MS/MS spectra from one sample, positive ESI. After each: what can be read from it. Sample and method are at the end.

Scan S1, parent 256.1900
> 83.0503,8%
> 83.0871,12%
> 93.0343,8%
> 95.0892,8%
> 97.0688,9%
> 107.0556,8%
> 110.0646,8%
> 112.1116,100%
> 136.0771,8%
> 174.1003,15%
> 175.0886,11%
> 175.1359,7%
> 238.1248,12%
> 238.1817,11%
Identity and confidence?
Tentative composition C14H26NO3+. Retention 3.7 min.
Fragment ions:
m/z 238.1817 C14H24NO2+ loss of H2O
m/z 136.0771 C8H10NO+
m/z 112.1116 C7H14N+
m/z 93.0343 C6H5O+
m/z 83.0871 C6H11+
m/z 83.0503 C5H7O+

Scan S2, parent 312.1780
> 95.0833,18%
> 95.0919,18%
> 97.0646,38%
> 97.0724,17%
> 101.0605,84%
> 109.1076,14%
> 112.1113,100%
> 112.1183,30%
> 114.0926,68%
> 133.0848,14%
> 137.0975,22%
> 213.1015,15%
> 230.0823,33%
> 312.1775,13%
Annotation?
Tentative composition C16H26NO5+. The call may need more than this one scan. Retention 4.0 min.
Fragment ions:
m/z 312.1775 C16H26NO5+ (precursor)
m/z 137.0975 C9H13O+
m/z 133.0848 C6H13O3+
m/z 114.0926 C6H12NO+
m/z 112.1113 C7H14N+
m/z 101.0605 C5H9O2+
m/z 97.0646 C6H9O+

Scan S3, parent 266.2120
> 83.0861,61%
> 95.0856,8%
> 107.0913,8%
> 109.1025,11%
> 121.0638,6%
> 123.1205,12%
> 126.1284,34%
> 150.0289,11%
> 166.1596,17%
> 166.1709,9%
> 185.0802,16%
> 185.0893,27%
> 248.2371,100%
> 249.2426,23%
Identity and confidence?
Tentative composition C16H28NO2+. Retention 5.2 min.

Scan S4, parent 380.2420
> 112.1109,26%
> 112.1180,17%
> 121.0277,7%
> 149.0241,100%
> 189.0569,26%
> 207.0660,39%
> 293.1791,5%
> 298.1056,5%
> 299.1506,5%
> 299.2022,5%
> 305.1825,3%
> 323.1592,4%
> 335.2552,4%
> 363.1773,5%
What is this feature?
Tentative composition C21H34NO5+. Retention 5.3 min.
Fragment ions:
m/z 299.2022 C20H27O2+ loss of CH7NO3
m/z 207.0660 C11H11O4+
m/z 149.0241 C8H5O3+
m/z 121.0277 C7H5O2+
m/z 112.1109 C7H14N+

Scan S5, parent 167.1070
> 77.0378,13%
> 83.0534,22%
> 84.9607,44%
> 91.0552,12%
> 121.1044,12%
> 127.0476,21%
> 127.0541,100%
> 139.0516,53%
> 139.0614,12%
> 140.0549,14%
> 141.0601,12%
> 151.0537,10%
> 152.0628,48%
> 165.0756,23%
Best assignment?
Tentative composition C10H15O2+. Much of the strong signal is not assigned to this ion. Retention 6.8 min.

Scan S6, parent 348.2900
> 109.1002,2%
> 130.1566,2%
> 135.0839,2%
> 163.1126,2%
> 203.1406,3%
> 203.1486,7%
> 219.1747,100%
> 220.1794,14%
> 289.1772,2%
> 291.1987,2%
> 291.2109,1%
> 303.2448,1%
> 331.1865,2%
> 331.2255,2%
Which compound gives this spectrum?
Tentative composition C22H38NO2+. Retention 7.8 min.
Fragment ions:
m/z 219.1747 C15H23O+

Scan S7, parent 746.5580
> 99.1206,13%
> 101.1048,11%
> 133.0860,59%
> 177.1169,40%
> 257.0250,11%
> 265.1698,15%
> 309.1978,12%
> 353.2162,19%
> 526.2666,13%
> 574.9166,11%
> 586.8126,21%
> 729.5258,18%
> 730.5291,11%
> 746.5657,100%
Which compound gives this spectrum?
Tentative composition C37H80NO13+. Retention 10.6 min.

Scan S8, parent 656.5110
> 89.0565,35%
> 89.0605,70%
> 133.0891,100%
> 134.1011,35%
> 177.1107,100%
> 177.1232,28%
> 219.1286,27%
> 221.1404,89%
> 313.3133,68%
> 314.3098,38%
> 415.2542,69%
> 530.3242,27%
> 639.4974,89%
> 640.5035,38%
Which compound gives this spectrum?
Tentative composition C37H70NO8+. Retention 12.4 min.

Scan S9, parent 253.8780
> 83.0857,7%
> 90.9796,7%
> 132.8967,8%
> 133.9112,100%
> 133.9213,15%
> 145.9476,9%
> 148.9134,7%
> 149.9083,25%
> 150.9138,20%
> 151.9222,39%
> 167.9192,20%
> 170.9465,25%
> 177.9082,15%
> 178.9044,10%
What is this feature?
Likely inorganic or metal-containing ion. Retention 17.5 min.

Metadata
Source given for the study: cover crops
Study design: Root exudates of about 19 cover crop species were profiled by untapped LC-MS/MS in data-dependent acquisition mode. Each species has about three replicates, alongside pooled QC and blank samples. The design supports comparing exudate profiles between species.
Preparation in this study: Root exudates analyzed by UPLC coupled to Xevo G2-XS Q-TOF mass spectrometer in fast DDA mode.
Run details: material: root exudate
Dataset: CoverCrop RootExudates LCMS/MS DDA
